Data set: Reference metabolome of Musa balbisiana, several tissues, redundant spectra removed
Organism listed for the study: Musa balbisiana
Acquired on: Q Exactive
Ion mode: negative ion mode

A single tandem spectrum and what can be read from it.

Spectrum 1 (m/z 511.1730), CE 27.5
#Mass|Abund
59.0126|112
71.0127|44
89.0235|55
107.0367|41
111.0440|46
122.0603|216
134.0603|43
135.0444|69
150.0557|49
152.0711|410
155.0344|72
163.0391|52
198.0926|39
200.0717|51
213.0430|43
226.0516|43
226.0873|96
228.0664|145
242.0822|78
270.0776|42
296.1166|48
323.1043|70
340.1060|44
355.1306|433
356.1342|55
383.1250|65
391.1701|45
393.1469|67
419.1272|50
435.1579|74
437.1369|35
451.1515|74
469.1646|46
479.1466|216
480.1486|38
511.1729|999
Precursor loses CH4O to 479.1466, C2H2O to 469.1646, C2H4O2 to 451.1515. Fragments with one fitting formula: 107.0367 C4H3N4-.
